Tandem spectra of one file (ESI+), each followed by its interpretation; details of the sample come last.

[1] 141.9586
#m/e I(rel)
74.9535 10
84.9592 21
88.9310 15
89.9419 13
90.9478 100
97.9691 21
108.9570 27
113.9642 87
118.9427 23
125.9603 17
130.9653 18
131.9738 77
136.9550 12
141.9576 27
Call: Reads as inorganic or metal-containing ion. Estimated probability 0.80. RT = 607 s

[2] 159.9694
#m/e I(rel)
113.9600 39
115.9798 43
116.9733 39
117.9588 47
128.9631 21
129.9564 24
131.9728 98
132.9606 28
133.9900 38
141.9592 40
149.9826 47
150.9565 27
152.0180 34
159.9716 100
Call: Precursor loses H2O to 141.9592, C2H2O to 117.9588, CO2 to 115.9798. RT = 604 s

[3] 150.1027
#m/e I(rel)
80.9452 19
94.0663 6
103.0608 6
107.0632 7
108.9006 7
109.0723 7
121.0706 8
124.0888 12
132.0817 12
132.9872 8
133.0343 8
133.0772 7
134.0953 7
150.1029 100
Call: Tentative composition C8H12N3+. RT = 600 s

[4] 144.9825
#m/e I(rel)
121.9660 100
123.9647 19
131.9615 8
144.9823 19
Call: Reads as inorganic or metal-containing ion. Estimated probability 0.80. RT = 600 s

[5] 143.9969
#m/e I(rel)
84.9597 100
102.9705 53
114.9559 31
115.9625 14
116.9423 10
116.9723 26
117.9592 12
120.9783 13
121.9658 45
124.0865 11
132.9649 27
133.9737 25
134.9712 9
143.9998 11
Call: Reads as inorganic or metal-containing ion. A better scan would help confirm this. Estimated probability 0.78. RT = 603 s

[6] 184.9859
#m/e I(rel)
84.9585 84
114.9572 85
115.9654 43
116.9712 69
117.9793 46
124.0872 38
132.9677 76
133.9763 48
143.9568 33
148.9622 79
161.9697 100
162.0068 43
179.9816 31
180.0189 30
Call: Reads as inorganic or metal-containing ion. Estimated probability 0.80. RT = 603 s

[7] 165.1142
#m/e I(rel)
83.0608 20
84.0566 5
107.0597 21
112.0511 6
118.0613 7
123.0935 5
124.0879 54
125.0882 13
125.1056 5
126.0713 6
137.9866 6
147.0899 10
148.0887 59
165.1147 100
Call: Tentative composition C8H13N4+. RT = 602 s

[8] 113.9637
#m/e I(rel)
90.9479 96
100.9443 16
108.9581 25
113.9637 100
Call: Reads as inorganic or metal-containing ion. Estimated probability 0.80. RT = 607 s

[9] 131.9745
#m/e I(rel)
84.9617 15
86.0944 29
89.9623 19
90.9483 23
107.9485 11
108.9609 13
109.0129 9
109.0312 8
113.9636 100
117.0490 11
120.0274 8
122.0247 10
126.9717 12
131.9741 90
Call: Likely iron adduct ion: FeC2H6NO2+. A better scan would help confirm this. Estimated probability 0.95. RT = 605 s

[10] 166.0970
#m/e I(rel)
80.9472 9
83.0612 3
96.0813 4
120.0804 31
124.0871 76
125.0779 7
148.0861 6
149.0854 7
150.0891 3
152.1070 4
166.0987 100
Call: Ion C8H12N3O+, likely [M+H]+ of C8H11N3O; structure open. Estimated probability 0.86. RT = 587 s.
Peak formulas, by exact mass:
- m/z 166.0987 C8H12N3O+ precursor
- m/z 148.0861 C8H10N3+
- m/z 124.0871 C6H10N3+
- m/z 96.0813 C6H10N+
- m/z 83.0612 C4H7N2+

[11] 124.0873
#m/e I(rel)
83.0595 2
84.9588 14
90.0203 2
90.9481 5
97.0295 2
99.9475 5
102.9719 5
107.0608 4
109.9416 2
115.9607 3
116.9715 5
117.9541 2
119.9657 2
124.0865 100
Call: Ion C6H10N3+, likely [M+H]+ of C6H9N3; structure open. RT = 604 s

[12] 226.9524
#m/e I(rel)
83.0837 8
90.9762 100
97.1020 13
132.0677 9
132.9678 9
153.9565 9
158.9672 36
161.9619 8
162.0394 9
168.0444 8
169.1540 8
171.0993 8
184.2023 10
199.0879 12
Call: Likely salt cluster ion: C3H3O6Na4+. A better scan would help confirm this. Estimated probability 0.95. RT = 600 s

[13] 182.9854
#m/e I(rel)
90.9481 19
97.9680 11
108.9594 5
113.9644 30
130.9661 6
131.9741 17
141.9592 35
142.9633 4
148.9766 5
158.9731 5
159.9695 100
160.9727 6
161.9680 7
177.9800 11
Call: Reads as inorganic or metal-containing ion. Estimated probability 0.80. RT = 604 s

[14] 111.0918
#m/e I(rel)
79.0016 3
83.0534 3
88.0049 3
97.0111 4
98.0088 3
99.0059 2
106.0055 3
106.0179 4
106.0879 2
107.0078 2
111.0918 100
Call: Tentative composition C6H11N2+. RT = 599 s

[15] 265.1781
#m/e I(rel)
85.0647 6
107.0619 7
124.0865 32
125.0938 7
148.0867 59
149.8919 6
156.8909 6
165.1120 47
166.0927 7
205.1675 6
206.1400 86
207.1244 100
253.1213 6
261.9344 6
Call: Low-mass fragments fit 148.0867 C8H10N3+, 124.0865 C6H10N3+. Ranked ion formulas (unconfirmed): C12H21N6O+, score 0.11. RT = 603 s

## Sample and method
Sample origin: Escherichia coli
Instrument: maXis 4G
Study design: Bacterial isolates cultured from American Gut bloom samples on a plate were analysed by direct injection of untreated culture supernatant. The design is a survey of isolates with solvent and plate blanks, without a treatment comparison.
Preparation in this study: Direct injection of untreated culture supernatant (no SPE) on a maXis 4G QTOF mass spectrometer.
Setting: American Gut bloom isolates
Extract: untreated, no SPE
Method: direct injection, maXis 4G
Material: culture supernatant
Title: AMG Bloom Attack untreated supernatant
Tags: bloom, bacteria, cultures
MassIVE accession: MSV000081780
